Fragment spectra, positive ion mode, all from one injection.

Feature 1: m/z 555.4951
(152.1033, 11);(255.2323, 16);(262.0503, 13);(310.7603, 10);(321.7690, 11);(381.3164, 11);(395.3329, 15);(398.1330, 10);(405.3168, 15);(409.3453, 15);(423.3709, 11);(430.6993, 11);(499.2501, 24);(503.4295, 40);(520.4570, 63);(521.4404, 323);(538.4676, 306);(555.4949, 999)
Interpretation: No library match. Ranked ion formulas (unconfirmed): C36H63N2O2+ (29% of fragment height). Precursor loses NH3 to 538.4676, H2O + NH3 to 520.4570. tR 1534 s.

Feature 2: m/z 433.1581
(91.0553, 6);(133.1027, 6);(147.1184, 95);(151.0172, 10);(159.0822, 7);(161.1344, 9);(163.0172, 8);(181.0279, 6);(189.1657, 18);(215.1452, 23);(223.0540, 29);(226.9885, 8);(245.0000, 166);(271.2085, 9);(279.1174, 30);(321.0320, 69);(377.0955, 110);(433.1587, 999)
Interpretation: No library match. Ranked ion formulas (unconfirmed): C24H27NaO4P+ (100% of fragment height). Precursor loses C4H8 to 377.0955. By mass alone: 161.1344 C12H17+, 147.1184 C11H15+. tR 1541 s.

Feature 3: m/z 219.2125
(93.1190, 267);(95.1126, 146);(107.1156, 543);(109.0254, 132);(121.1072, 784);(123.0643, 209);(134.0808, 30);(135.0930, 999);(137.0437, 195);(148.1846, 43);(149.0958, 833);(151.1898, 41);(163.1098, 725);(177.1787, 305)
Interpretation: The ion is C16H27+. This scan alone may not settle the call. Some main peaks are unassigned, so the spectrum may be mixed. tR 1558 s.

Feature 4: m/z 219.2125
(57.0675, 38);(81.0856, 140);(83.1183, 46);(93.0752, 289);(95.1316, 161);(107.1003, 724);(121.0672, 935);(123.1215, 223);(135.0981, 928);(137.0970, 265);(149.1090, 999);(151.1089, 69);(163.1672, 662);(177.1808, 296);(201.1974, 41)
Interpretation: The ion is C16H27+. This scan alone may not settle the call. Some main peaks are unassigned, so the spectrum may be mixed. tR 1558 s.

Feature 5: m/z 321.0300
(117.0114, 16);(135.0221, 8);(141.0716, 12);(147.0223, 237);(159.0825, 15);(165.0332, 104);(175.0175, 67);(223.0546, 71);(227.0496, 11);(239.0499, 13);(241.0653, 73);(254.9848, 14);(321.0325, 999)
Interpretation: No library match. Ranked ion formulas (unconfirmed): C11H15O7P2+ (97% of fragment height). Precursor loses HPO3 to 241.0653. tR 1570 s.

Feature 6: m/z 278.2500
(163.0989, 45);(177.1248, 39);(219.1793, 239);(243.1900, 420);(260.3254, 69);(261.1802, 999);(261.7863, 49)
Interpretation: The ion is C18H32NO+. This scan alone may not settle the call. Some main peaks are unassigned, so the spectrum may be mixed. tR 1590 s.

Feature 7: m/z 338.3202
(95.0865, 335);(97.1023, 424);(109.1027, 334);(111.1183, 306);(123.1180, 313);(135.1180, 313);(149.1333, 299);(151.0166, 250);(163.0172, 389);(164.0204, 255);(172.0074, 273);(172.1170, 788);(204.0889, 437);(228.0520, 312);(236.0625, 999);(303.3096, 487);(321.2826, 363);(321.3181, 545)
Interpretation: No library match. Formula: undetermined. By mass alone: 135.1180 C10H15+, 123.1180 C9H15+, 111.1183 C8H15+, 109.1027 C8H13+, 97.1023 C7H13+, 95.0865 C7H11+. tR 1598 s.

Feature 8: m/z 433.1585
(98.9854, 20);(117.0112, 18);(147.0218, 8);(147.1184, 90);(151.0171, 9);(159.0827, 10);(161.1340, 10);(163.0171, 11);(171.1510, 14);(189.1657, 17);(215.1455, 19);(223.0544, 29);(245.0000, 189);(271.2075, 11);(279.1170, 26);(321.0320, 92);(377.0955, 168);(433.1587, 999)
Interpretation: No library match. Formula: undetermined. Precursor loses C4H8 to 377.0955. By mass alone: 161.1340 C12H17+, 147.1184 C11H15+. tR 1603 s.

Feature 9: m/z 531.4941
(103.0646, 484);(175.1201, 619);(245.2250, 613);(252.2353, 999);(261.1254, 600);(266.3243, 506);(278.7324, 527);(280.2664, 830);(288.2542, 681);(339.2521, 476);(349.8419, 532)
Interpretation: Tentative composition C34H63N2O2+. This scan alone may not settle the call. tR 1607 s.

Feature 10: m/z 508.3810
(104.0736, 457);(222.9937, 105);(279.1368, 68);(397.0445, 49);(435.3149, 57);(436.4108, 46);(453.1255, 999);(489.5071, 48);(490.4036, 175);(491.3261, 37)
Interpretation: Tentative composition C26H55NO6P+. tR 1628 s.

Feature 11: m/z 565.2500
(159.0828, 58) (C11H11O+);(179.0495, 70) (C6H12O4P+);(213.1650, 45) (C16H21+);(215.1450, 208) (C15H19O+);(223.0539, 245) (C11H12O3P+);(243.1773, 50) (C17H23O+);(271.2082, 302) (C19H27O+);(279.1174, 457) (C15H20O3P+);(281.2989, 43);(282.2820, 66);(283.2671, 73) (C18H35O2+);(299.3094, 137);(310.3126, 92);(327.3412, 124);(335.1810, 277);(377.0959, 123) (C15H23O7P2+);(453.1282, 311) (C21H27O7P2+);(509.1904, 999) (C25H35O7P2+)
Interpretation: Tentative composition C29H43O7P2+. Estimated probability 0.58. tR 1642 s.

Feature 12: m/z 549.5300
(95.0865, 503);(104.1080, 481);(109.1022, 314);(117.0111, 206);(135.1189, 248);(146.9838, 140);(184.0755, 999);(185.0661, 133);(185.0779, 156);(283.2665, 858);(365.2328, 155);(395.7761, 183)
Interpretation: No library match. Formula: undetermined. By mass alone: 135.1189 C10H15+, 109.1022 C8H13+, 104.1080 C5H14NO+, 95.0865 C7H11+. tR 1647 s.

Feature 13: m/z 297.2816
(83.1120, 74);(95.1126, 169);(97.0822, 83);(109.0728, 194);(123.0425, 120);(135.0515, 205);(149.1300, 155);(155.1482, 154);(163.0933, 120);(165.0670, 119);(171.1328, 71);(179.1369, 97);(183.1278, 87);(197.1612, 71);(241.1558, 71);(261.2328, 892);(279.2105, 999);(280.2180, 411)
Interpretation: Tentative composition C19H37O2+. Some main peaks are unassigned, so the spectrum may be mixed. tR 1650 s.

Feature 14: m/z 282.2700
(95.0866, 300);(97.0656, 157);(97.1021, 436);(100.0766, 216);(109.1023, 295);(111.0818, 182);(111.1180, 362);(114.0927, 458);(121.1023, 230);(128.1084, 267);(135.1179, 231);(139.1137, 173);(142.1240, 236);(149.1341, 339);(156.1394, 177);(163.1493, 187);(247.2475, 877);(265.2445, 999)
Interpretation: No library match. Formula: undetermined. Precursor loses NH3 to 265.2445. tR 1667 s.

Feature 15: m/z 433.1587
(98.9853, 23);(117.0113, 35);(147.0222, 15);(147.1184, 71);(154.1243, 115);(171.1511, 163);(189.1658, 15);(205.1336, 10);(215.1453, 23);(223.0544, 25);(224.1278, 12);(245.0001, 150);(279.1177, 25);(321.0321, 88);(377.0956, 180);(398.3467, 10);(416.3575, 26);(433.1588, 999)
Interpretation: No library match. Formula: undetermined. Precursor loses C4H8 to 377.0956. By mass alone: 147.1184 C11H15+. tR 1675 s.

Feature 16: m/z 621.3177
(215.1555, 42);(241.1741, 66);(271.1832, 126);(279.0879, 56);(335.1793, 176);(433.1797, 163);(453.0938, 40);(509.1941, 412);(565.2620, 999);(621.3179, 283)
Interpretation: The ion is C33H51O7P2+. This scan alone may not settle the call. tR 1696 s.

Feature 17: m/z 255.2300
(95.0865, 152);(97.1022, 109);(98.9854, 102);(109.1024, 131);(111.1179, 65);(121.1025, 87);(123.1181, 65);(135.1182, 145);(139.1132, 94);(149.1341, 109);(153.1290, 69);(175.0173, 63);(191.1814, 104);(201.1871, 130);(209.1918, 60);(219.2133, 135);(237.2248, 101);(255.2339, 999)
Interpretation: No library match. Formula: undetermined. tR 1704 s.

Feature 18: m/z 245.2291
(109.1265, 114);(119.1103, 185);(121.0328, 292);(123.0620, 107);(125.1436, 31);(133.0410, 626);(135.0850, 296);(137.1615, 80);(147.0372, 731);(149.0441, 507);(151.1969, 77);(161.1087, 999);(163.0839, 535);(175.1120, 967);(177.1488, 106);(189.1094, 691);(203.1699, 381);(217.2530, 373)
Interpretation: Tentative composition C18H29+. This scan alone may not settle the call. Some main peaks are unassigned, so the spectrum may be mixed. tR 1729 s.

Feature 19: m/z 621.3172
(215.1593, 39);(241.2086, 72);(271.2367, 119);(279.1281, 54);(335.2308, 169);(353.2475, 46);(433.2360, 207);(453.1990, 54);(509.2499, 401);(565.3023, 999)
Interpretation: The ion is C33H51O7P2+. This scan alone may not settle the call. tR 1759 s.

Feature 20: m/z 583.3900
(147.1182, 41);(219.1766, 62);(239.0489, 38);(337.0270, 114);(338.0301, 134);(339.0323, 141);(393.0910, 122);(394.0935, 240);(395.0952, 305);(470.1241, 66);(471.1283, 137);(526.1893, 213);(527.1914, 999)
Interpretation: Tentative composition C33H51N4O5+. Another ion of the same compound would help confirm this. Some main peaks are unassigned, so the spectrum may be mixed. tR 1763 s.

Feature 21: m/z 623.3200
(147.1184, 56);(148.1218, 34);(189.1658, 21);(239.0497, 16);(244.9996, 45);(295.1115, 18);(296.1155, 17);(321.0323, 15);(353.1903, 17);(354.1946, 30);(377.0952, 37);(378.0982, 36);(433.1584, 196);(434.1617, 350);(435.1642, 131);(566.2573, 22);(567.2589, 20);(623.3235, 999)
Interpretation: Tentative composition C33H51O7P2+. The selected precursor is its M+2 isotope peak. tR 1771 s.

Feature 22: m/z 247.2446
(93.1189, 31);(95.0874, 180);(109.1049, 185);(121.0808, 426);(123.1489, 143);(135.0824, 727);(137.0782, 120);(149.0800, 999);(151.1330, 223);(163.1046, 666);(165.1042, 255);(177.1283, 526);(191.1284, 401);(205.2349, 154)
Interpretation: The ion is C18H31+. This scan alone may not settle the call. Some main peaks are unassigned, so the spectrum may be mixed. tR 1811 s.

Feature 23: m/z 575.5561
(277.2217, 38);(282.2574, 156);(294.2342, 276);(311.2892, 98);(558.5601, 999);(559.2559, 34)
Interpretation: The ion is C37H71N2O2+. This scan alone may not settle the call. Some main peaks are unassigned, so the spectrum may be mixed. tR 1812 s.

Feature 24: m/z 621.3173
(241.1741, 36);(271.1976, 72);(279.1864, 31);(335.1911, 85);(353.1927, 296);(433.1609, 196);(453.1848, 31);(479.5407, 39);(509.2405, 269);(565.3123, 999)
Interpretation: Tentative composition C33H51O7P2+. This scan alone may not settle the call. tR 1823 s.

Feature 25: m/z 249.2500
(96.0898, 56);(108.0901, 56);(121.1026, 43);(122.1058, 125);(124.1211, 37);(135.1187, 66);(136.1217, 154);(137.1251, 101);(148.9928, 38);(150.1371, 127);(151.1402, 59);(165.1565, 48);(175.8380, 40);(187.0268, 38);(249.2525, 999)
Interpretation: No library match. Formula: undetermined. tR 1846 s.

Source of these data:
Organism or sample type: Mus musculus
Instrument: LTQ Orbitrap Velos
Preparation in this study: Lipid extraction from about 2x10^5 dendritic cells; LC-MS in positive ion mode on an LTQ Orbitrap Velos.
Treatment: mock inoculum
Material: dendritic cells
Method: lipidomics, positive mode, LTQ Orbitrap Velos
Time: 4 h
Project: Mouse dendritic cell lipidome response to wild-type West Nile virus (WNV-NY)
